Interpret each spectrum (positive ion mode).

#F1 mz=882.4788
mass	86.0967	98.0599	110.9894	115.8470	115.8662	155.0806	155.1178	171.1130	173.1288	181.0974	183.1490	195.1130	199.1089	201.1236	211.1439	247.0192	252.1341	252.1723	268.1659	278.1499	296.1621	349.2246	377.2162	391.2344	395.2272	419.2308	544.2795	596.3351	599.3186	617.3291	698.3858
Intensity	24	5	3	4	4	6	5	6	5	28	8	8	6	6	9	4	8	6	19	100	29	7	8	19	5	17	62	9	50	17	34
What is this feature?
Low-mass fragments fit 171.1130 C8H15N2O2+, 98.0599 C5H8NO+, 86.0967 C5H12N+. RT 186 s.

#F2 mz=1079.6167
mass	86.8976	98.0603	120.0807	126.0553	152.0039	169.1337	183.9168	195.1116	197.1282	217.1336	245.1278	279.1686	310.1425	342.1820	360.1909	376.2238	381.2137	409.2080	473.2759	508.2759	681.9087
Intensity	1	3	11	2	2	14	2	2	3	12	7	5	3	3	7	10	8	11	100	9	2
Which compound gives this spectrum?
Low-mass fragments fit 169.1337 C9H17N2O+, 120.0807 C8H10N+. RT 219 s.

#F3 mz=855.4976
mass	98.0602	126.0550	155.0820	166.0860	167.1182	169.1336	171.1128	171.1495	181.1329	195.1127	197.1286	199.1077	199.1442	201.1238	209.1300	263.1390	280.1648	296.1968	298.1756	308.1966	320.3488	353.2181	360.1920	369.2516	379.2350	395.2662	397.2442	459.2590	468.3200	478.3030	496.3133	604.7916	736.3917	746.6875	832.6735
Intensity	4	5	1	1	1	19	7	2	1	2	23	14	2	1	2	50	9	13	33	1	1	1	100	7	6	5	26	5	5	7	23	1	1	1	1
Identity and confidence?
Fragments: 298.1756 C14H24N3O4+, 263.1390 C14H19N2O3+, 197.1286 C10H17N2O2+. [M+H]+ of C43H66N8O10; a weak lead is CC(C)C(NC(=O)C(NC(=O)C1CCCN1C(=O)C(N)C(C)O)C(C)C)C(=O)NC(C(=O)N1CCCC1C(=O)N1CCCC1C(=O)NC(Cc1ccccc1)C(=O)O)C(C)C or something close to it. Likely class: Polypeptides. Confidence 0.64. RT 188 s.
Possible structures for C43H66N8O10 [M+H]+ (probability): 64% CC(C)C(NC(=O)C(NC(=O)C1CCCN1C(=O)C(N)C(C)O)C(C)C)C(=O)NC(C(=O)N1CCCC1C(=O)N1CCCC1C(=O)NC(Cc1ccccc1)C(=O)O)C(C)C; 36% something else

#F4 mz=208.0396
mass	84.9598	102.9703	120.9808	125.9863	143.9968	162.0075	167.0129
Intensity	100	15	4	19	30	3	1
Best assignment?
Reads as calcium adduct ion (CaC7H10N3O2+). Confidence 0.80. RT 207 s.

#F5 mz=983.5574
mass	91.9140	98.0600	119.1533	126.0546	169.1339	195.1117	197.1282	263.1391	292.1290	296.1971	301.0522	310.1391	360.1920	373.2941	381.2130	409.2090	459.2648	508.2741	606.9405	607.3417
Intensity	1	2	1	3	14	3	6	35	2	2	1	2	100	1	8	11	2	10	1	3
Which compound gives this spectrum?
Ion formula probably C48H75N10O12+. This ion alone may not settle the call. Confidence 0.70. RT 199 s.

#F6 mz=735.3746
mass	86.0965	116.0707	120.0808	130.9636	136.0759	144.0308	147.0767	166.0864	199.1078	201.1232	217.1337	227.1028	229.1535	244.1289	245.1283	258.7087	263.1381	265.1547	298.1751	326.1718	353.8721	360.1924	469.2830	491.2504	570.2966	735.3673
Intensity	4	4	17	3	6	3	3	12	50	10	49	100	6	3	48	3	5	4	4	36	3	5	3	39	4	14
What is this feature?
Low-mass fragments fit 136.0759 C8H10NO+, 120.0808 C8H10N+. RT 189 s.

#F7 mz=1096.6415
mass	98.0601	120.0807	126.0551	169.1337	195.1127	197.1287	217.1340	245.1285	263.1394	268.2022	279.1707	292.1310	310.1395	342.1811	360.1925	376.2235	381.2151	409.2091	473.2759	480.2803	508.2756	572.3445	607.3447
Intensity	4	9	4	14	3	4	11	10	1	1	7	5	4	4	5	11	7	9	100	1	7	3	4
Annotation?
Low-mass fragments fit 169.1337 C9H17N2O+, 120.0807 C8H10N+. RT 217 s.

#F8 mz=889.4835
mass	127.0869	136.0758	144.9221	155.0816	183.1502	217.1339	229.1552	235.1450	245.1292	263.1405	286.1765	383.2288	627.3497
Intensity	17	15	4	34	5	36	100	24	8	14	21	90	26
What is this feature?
Fragment formulas: 235.1450 C13H19N2O2+, 229.1552 C11H21N2O3+, 217.1339 C13H17N2O+, 155.0816 C7H11N2O2+, 136.0758 C8H10NO+, 127.0869 C6H11N2O+. [M+H]+ of C46H64N8O10; a weak lead is CCC(C)C(NC(=O)C1CCCN1C(=O)CNC(=O)C1CCCN1C(=O)C(Cc1ccccc1)NC(=O)C1CCCN1C(=O)C(Cc1ccc(O)cc1)NC(=O)C(N)C(C)C)C(=O)O or something close to it. Confidence 0.51. RT 195 s.
Possible structures for C46H64N8O10 [M+H]+ (probability): 37% CCC(C)C(NC(=O)C1CCCN1C(=O)CNC(=O)C1CCCN1C(=O)C(Cc1ccccc1)NC(=O)C1CCCN1C(=O)C(Cc1ccc(O)cc1)NC(=O)C(N)C(C)C)C(=O)O; 3% CCC(C)C(NC(=O)C1CCCN1C(=O)CNC(=O)C1CCCN1C(=O)C(Cc1ccccc1)NC(=O)C1CCCN1C(=O)C(NC(=O)C(N)Cc1ccc(O)cc1)C(C)C)C(=O)O (in silico); 60% something else

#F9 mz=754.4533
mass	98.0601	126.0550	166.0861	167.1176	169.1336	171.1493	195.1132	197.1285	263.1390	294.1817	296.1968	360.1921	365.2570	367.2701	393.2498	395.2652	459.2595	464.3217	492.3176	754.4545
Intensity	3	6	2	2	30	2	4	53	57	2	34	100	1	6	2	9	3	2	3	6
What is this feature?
Fragment formulas: 263.1390 C14H19N2O3+, 197.1285 C10H17N2O2+. Likely formula C39H59N7O8 ([M+H]+, ion C39H60N7O8+). Likely class: Polypeptides. Confidence 0.88. RT 186 s.
Possible structures for C39H59N7O8 [M+H]+ (probability): 12% CC(C)C(N)C(=O)N1CCCC1C(=O)NC(C(=O)NC(C(=O)N1CCCC1C(=O)N1CCCC1C(=O)NC(Cc1ccccc1)C(=O)O)C(C)C)C(C)C (in silico); 88% something else

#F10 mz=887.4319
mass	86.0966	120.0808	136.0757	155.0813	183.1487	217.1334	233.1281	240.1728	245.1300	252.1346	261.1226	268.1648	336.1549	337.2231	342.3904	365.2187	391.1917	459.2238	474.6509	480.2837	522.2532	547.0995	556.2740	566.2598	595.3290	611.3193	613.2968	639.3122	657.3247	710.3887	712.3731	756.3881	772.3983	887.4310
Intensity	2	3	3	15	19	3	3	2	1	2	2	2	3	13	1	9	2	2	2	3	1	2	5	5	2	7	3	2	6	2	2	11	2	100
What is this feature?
Low-mass fragments fit 136.0757 C8H10NO+, 120.0808 C8H10N+, 86.0966 C5H12N+. RT 184 s.

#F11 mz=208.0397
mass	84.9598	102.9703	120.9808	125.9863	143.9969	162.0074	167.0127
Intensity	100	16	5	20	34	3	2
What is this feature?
Reads as calcium adduct ion (CaC7H10N3O2+). Confidence 0.80. RT 198 s.

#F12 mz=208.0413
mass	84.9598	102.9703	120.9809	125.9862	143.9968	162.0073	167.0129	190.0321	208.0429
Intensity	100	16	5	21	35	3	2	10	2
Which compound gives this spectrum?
Reads as inorganic or metal-containing ion. Confidence 0.80. RT 218 s.

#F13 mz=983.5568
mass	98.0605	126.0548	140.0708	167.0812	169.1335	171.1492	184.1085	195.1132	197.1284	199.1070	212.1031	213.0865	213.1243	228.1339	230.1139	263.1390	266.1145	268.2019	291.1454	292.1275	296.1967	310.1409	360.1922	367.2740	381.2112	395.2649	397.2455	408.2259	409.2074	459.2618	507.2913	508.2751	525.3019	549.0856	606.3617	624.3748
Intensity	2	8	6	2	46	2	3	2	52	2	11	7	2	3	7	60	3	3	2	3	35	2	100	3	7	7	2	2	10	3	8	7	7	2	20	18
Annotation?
Fragment formulas: 263.1390 C14H19N2O3+, 197.1284 C10H17N2O2+, 169.1335 C9H17N2O+. Likely formula C48H74N10O12 ([M+H]+, ion C48H75N10O12+). Likely class: Polypeptides. Confidence 0.81. RT 186 s.

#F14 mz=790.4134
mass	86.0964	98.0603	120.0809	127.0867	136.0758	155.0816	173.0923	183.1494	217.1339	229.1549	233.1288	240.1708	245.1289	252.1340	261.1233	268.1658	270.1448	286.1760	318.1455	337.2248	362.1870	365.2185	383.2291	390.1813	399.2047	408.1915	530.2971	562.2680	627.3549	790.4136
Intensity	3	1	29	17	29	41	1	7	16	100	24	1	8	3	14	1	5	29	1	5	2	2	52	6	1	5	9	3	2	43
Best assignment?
Main product ions: 286.1760 C13H24N3O4+, 229.1549 C11H21N2O3+, 155.0816 C7H11N2O2+, 136.0758 C8H10NO+. Likely CCC(C)C(NC(=O)C1CCCN1C(=O)CNC(=O)C1CCCN1C(=O)C(Cc1ccccc1)NC(=O)C1CCCN1C(=O)C(N)Cc1ccc(O)cc1)C(=O)O or a close isomer (C41H55N7O9, [M+H]+). Confidence 0.72. RT 185 s.
Possible structures for C41H55N7O9 [M+H]+ (probability): 72% CCC(C)C(NC(=O)C1CCCN1C(=O)CNC(=O)C1CCCN1C(=O)C(Cc1ccccc1)NC(=O)C1CCCN1C(=O)C(N)Cc1ccc(O)cc1)C(=O)O; 28% something else

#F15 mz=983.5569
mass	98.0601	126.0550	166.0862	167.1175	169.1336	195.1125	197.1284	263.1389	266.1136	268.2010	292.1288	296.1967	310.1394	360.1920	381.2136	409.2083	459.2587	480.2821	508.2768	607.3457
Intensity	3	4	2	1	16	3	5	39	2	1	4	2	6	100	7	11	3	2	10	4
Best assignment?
Likely formula C48H74N10O12 ([M+H]+, ion C48H75N10O12+). This scan alone may not settle the call. Confidence 0.73. RT 194 s.

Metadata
Listed for the study as a whole: Pseudomonas, Bacillus
Instrument: Q Exactive
Study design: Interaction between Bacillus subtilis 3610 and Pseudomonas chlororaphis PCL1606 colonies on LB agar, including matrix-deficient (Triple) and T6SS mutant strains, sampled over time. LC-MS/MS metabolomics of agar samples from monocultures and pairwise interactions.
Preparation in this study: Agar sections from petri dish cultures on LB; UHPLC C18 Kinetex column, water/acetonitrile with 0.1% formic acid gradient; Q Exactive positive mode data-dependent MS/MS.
Sample: time: 96 h; medium: LB agar
Project: Pseud Bac timecourse 2
Repository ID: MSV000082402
